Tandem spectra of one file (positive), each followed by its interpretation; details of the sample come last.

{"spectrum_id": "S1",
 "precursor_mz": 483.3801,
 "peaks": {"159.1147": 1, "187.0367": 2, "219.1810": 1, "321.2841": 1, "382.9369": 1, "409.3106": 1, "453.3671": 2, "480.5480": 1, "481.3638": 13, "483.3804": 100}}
Best ion formula, uncertain: C30H52NaO3+. Retention 591 s.

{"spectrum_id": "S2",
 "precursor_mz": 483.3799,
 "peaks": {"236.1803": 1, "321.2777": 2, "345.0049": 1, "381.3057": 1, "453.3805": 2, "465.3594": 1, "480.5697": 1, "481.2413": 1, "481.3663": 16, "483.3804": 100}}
Best ion formula, uncertain: C30H52NaO3+. Retention 592 s.

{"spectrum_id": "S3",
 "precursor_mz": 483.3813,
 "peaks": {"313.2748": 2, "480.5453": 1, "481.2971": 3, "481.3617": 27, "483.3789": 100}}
Composition C30H52NaO3+; not identified further. A better scan would help confirm this. Retention 593 s.

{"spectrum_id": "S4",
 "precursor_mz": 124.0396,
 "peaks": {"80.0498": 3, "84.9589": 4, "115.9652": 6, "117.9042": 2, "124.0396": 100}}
Composition C6H6NO2+; not identified further. Retention 594 s.

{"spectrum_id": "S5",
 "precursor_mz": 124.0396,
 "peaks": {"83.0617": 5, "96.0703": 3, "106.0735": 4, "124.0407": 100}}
Best ion formula, uncertain: C6H6NO2+. Retention 597 s.

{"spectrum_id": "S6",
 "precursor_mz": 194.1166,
 "peaks": {"135.0446": [43, "C8H7O2+ (C3H9N lost)"], "151.1230": 7, "154.0970": 9, "177.1041": 10, "178.0892": 6, "194.1165": [100, "precursor"]}}
Best ion formula, uncertain: C11H16NO2+. Retention 598 s.

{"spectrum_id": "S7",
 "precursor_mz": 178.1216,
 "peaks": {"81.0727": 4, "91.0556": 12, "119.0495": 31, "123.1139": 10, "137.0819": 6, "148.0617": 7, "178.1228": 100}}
Composition C11H16NO+; not identified further. A better scan would help confirm this. Retention 599 s.

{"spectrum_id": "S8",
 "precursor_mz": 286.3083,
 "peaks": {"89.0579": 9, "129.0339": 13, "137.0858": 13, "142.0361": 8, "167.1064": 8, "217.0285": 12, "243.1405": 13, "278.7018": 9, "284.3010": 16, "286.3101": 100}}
Best ion formula, uncertain: C18H40NO+. A better scan would help confirm this. Retention 599 s.

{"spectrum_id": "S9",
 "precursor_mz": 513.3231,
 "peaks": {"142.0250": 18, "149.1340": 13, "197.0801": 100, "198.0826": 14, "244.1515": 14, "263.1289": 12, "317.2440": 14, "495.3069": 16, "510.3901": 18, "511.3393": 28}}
No confident match or formula. Retention 599 s.

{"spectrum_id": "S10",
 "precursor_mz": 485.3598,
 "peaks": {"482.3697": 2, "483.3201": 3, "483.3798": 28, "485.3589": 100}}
Best ion formula, uncertain: C29H50NaO4+. This ion alone may not settle the call. Retention 600 s.

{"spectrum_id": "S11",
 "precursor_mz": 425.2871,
 "peaks": {"147.0828": 1, "149.0941": 1, "163.1100": 1, "165.0906": [13, "C10H13O2+"], "166.0969": 1, "177.0909": [2, "C11H13O2+"], "205.1269": 2, "219.1399": 1, "345.2757": 1, "425.2862": [100, "precursor"]}}
Best ion formula, uncertain: C24H41O6+. A better scan would help confirm this. Retention 602 s.

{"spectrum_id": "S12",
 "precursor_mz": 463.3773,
 "peaks": {"163.1104": 6, "165.0903": [57, "C10H13O2+"], "177.0896": [7, "C11H13O2+"], "191.1066": [7, "C12H15O2+"], "205.1212": [11, "C13H17O2+"], "231.1372": [5, "C15H19O2+"], "427.3560": [100, "C29H47O2+ (2 H2O lost)"], "428.3609": 23, "445.3633": 8}}
[M+H]+ of C29H50O4; a weak lead is Cc1c(C)c2c(c(C)c1O)CCC(C)(CCCC(C)CCCC(C)(O)CCCC(C)(C)O)O2 or something close to it. Likely class: Prenol lipids. Retention 602 s.
Structure candidates for C29H50O4 [M+H]+, most likely first: 0.37 Cc1c(C)c2c(c(C)c1O)CCC(C)(CCCC(C)CCCC(C)(O)CCCC(C)(C)O)O2; 0.10 CC1=C(C)C(=O)C(CCC(C)(O)CCCC(C)CCCC(C)CCCC(C)(C)O)=C(C)C1=O; 0.09 Cc1c(C)c2c(c(C)c1O)CCC(C)(CCCC(C)CC(O)CC(C)CCCC(C)(C)O)O2; 0.04 Cc1c(C)c2c(c(C)c1O)CC(O)C(C)(CCCC(C)CCCC(C)CCCC(C)CO)O2 (in silico); 0.40 something else

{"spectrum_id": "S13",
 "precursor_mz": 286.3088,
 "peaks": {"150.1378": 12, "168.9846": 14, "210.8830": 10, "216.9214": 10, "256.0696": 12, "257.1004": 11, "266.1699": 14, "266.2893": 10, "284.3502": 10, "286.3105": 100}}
Best ion formula, uncertain: C18H40NO+. A better scan would help confirm this. Retention 603 s.

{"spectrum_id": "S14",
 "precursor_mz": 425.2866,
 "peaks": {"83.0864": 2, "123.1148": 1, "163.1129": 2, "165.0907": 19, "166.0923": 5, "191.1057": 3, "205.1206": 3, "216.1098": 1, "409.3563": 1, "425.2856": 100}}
Low-mass fragments fit 163.1129 C11H15O+, 83.0864 C6H11+. Retention 603 s.

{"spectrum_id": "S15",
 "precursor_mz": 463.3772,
 "peaks": {"163.1098": 4, "165.0902": [47, "C10H13O2+"], "166.0938": 6, "177.0902": [5, "C11H13O2+"], "191.1059": [4, "C12H15O2+"], "205.1210": [6, "C13H17O2+"], "219.1357": 4, "427.3567": [100, "C29H47O2+ (2 H2O lost)"], "428.3588": 24, "445.3676": [7, "C29H49O3+ (H2O lost)"]}}
[M+H]+ of C29H50O4; a weak lead is Cc1c(C)c2c(c(C)c1O)CCC(C)(CCCC(C)CCCC(C)(O)CCCC(C)(C)O)O2 or something close to it. Likely class: Prenol lipids. Retention 604 s.
Structure candidates for C29H50O4 [M+H]+, most likely first: 0.37 Cc1c(C)c2c(c(C)c1O)CCC(C)(CCCC(C)CCCC(C)(O)CCCC(C)(C)O)O2; 0.10 CC1=C(C)C(=O)C(CCC(C)(O)CCCC(C)CCCC(C)CCCC(C)(C)O)=C(C)C1=O; 0.09 Cc1c(C)c2c(c(C)c1O)CCC(C)(CCCC(C)CC(O)CC(C)CCCC(C)(C)O)O2; 0.04 Cc1c(C)c2c(c(C)c1O)CC(O)C(C)(CCCC(C)CCCC(C)CCCC(C)CO)O2 (in silico); 0.40 something else

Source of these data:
Species: Mus musculus
Instrument: maXis
Health: NASH driven HCC, TGFbRflox/flox
Strain: FVB
Method: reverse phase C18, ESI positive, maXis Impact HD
Antibiotics: none
Material: feces
Treatment: high-fat diet
Extract: ethanol-water (9:1)
Time: 5 months
Title: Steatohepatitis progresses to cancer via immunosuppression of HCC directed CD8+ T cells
